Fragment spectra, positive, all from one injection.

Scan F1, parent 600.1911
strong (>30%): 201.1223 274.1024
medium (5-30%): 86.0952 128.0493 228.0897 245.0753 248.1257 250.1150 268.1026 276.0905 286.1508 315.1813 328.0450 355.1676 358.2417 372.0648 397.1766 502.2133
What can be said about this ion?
Precursor loses H3PO4 to 502.2133. Fragments with one fitting formula: 128.0493 C9H6N+, 86.0952 C5H12N+. Elutes at 142 s.

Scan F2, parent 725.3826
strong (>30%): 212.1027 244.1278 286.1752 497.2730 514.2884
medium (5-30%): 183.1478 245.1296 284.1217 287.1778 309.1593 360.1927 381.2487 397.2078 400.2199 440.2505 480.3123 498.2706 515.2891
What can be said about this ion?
Unassigned. Elutes at 214 s.

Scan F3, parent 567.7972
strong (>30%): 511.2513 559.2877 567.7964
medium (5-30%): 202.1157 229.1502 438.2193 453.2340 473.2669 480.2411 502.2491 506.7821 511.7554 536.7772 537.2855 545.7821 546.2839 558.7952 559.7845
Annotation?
Unknown. Elutes at 273 s.

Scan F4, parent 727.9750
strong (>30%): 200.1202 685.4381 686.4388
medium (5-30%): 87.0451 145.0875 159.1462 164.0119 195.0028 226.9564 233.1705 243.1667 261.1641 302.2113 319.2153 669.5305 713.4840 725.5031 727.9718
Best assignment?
Fragments with one fitting formula: 87.0451 C4H7O2+. Elutes at 600 s.

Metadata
Source: Pseudomonas aeruginosa
MS platform: maXis
Preparation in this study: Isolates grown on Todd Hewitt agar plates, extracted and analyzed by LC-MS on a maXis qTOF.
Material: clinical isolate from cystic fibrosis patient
Medium: Todd Hewitt agar
Study: CF Strains Todd Hewitt Agar
